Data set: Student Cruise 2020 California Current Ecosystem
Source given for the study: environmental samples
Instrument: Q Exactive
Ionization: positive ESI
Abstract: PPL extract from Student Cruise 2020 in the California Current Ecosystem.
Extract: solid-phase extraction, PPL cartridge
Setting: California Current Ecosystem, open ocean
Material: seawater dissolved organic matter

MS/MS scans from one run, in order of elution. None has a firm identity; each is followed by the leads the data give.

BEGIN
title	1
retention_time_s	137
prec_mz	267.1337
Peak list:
267.1348, int 100 [C13H19N2O4+ (precursor)]
249.1243, int 38 [C13H17N2O3+ loss of H2O]
250.1064, int 11
221.1293, int 8 [C12H17N2O2+ loss of CH2O2]
235.1082, int 7 [C12H15N2O3+ loss of CH4O]
231.1143, int 7
222.1129, int 6 [C12H16NO3+ loss of CH3NO]
249.0914, int 6
150.0775, int 5
138.0913, int 5 [C8H12NO+]
124.0759, int 5 [C7H10NO+]
204.1021, int 4 [C12H14NO2+ loss of CH5NO2]
235.1435, int 4
232.0966, int 4 [C13H14NO3+ loss of H2O + NH3]
END
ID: C13H19N2O4+; most likely C13H18N2O4 as [M+H]+. No structure assigned.

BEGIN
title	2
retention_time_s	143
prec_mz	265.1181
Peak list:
265.1189, int 100 [C13H17N2O4+ (precursor)]
247.1078, int 42 [C13H15N2O3+ loss of H2O]
247.1443, int 32
221.1281, int 12 [C12H17N2O2+ loss of CO2]
123.0264, int 10
229.0977, int 9 [C13H13N2O2+ loss of 2 H2O]
248.0910, int 7
219.1156, int 6
203.1186, int 5 [C12H15N2O+ loss of CH2O3]
220.0966, int 5 [C12H14NO3+ loss of CH3NO]
233.0947, int 5
233.1288, int 5
205.0994, int 4
248.1280, int 4
END
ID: Tentative composition C13H17N2O4+. A better scan would help confirm this.

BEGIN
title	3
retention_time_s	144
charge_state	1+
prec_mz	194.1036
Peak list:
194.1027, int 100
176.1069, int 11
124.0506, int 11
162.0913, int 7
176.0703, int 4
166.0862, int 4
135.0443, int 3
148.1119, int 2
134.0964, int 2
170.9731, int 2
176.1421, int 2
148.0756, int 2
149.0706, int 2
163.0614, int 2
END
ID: Tentative composition C8H12N5O+.

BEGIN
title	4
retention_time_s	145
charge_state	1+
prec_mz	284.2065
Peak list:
239.1490, int 100 [C10H23O6+ loss of C2H7N]
89.0602, int 69 [C4H9O2+]
133.0860, int 61 [C6H13O3+]
267.1338, int 14
266.1002, int 14
266.1767, int 12
266.1379, int 12
97.0290, int 11 [C5H5O2+]
238.1063, int 8
177.1127, int 7
154.1224, int 7 [C9H16NO+]
178.0859, int 7
220.0962, int 7
124.0760, int 6
END
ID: C12H30NO6+; most likely C12H26O6 as [M+NH4]+. No structure assigned. Likely class: Organooxygen compounds.
Possible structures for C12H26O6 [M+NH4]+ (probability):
- 3,6,9,12,15-Pentaoxaheptadecan-1-ol, CCOCCOCCOCCOCCOCCO: 0.41
- not listed: 0.59

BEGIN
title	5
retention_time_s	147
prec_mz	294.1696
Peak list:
294.1705, int 100 [C16H24NO4+ (precursor)]
277.1187, int 5
276.1259, int 4
120.0811, int 4 [C8H10N+]
276.1606, int 4 [C16H22NO3+ loss of H2O]
249.1227, int 2
220.1321, int 2
234.1485, int 2 [C14H20NO2+ loss of C2H4O2]
161.0952, int 2
161.0459, int 2
111.0445, int 2 [C6H7O2+]
276.1965, int 2
258.1123, int 2
276.0876, int 1
END
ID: Tentative composition C16H24NO4+.

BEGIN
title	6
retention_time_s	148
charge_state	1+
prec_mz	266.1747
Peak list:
266.1751, int 100 [C15H24NO3+ (precursor)]
198.1124, int 11 [C10H16NO3+ loss of C5H8]
248.1282, int 6
180.1381, int 4 [C11H18NO+ loss of C4H6O2]
248.0918, int 3
234.1123, int 2
124.0759, int 2 [C7H10NO+]
111.0442, int 2 [C6H7O2+]
181.1458, int 2
249.1235, int 1
206.1164, int 1
248.1665, int 1
181.0491, int 1
202.0859, int 1
END
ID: C15H24NO3+; most likely C15H23NO3 as [M+H]+. No structure assigned. A better scan would help confirm this.
Possible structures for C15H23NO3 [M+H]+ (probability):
- Etilefrine pivalate, CCNCC(O)c1cccc(OC(=O)C(C)(C)C)c1: 0.19
- COCCCN1CC(C)(C)Oc2ccc(CO)cc21: 0.04
- not listed: 0.77

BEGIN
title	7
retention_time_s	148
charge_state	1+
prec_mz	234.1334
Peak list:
110.0603, int 100 [C6H8NO+]
128.0707, int 90 [C6H10NO2+]
202.1073, int 82 [C9H16NO4+ loss of CH4O]
152.0705, int 54 [C8H10NO2+ loss of C2H10O3]
216.1020, int 40
114.0552, int 38 [C5H8NO2+]
111.0443, int 29 [C6H7O2+]
170.0811, int 27 [C8H12NO3+ loss of C2H8O2]
86.0606, int 26 [C4H8NO+]
116.0709, int 25 [C5H10NO2+]
160.0968, int 24 [C7H14NO3+ loss of C3H6O2]
142.0863, int 22 [C7H12NO2+ loss of C3H8O3]
83.0497, int 22 [C5H7O+]
87.0446, int 19 [C4H7O2+]
END
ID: [M+H]+ of C10H19NO5; a weak lead is N-(4-hydroxy-5,6-dimethoxy-2-methyloxan-3-yl)acetamide, COC1OC(C)C(NC(C)=O)C(O)C1OC or something close to it.

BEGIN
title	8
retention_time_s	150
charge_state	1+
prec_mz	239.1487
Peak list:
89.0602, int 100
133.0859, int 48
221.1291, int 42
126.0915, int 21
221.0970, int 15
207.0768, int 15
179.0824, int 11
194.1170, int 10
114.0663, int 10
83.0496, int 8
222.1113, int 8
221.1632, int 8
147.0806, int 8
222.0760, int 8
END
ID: By mass alone: 133.0859 C6H13O3+, 126.0915 C7H12NO+, 114.0663 C4H8N3O+, 89.0602 C4H9O2+, 83.0496 C5H7O+. Often a marker: 133.0859 (polyethylene glycol unit), 89.0602 (polyethylene glycol unit); isomers are possible.

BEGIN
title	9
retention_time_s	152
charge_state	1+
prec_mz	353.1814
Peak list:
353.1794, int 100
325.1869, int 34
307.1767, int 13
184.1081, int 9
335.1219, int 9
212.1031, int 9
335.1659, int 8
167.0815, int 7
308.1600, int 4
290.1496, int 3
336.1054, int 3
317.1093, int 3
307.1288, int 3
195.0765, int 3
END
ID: Losses from the precursor: CO to 325.1869, CH3NO to 308.1600, CH2O2 to 307.1767. Tentative formulas, best first: C16H25N4O5+ (score 0.69, explains 57%). The first would be C16H24N4O5 as [M+H]+. If C16H25N4O5+: main product ions: 325.1869 C15H25N4O4+, 307.1767 C15H23N4O3+, 307.1288 C15H19N2O5+, 212.1031 C9H14N3O3+, 195.0765 C9H11N2O3+, 184.1081 C8H14N3O2+, 167.0815 C8H11N2O2+.

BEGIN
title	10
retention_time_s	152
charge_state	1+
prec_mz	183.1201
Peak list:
183.1205, int 100 [C11H19S+ (precursor)]
127.0577, int 66 [C7H11S+ loss of C4H8]
87.0268, int 51 [C4H7S+ loss of C7H12]
113.9639, int 23
101.0423, int 14 [C5H9S+ loss of C6H10]
93.0703, int 11 [C7H9+ loss of C4H10S]
81.0704, int 11 [C6H9+]
123.0806, int 9
137.0596, int 9
138.0913, int 8
95.0859, int 8 [C7H11+ loss of C4H8S]
131.9742, int 8
124.0758, int 6
95.0496, int 5
END
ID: Tentative composition C11H19S+.

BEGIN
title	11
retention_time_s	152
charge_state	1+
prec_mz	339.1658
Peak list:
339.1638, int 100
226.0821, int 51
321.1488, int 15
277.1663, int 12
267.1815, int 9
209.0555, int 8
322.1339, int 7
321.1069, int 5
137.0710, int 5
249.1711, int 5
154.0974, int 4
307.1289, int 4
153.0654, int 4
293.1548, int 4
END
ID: By mass alone: 154.0974 C7H12N3O+, 137.0710 C7H9N2O+. Tentative formulas, best first: C15H23N4O5+ (score 0.17, explains 59%).

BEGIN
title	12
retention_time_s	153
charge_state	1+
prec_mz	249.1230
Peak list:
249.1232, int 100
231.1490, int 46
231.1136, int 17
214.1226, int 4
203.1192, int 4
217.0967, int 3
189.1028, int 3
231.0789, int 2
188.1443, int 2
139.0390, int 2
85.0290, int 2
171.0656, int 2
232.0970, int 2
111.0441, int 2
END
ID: The ion is C13H17N2O3+.

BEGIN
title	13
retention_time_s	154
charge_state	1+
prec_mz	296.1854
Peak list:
296.1858, int 100 [C16H26NO4+ (precursor)]
278.1036, int 6
279.1337, int 5
278.1399, int 4
278.1757, int 3 [C16H24NO3+ loss of H2O]
97.0288, int 3 [C5H5O2+]
250.1442, int 3 [C14H20NO3+ loss of C2H6O]
115.0393, int 3 [C5H7O3+]
232.0946, int 2
229.0701, int 2
251.1412, int 2
124.1120, int 2 [C8H14N+]
165.0908, int 2 [C10H13O2+]
260.0894, int 2
END
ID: C16H26NO4+; most likely C16H25NO4 as [M+H]+. No structure assigned.

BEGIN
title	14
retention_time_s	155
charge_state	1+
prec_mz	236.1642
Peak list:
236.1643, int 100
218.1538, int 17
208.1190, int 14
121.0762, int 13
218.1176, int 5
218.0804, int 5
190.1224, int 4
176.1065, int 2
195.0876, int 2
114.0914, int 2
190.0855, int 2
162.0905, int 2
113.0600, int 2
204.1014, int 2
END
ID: The ion is C14H22NO2+.

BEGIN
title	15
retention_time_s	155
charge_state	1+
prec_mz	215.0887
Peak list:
215.0893, int 100 [C8H16NaO5+ (precursor)]
95.0496, int 17 [C6H7O+]
93.0703, int 12 [C7H9+]
151.0756, int 10
109.0651, int 9 [C7H9O+]
155.0704, int 8 [C8H11O3+ loss of H5NaO2]
107.0860, int 8 [C8H11+]
137.0597, int 7 [C8H9O2+ loss of H7NaO3]
91.0546, int 6 [C7H7+]
197.0805, int 6
123.0805, int 5 [C8H11O+ loss of H5NaO4]
169.0864, int 5
105.0701, int 5 [C8H9+]
135.0804, int 5
END
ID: Tentative composition C8H16NaO5+.
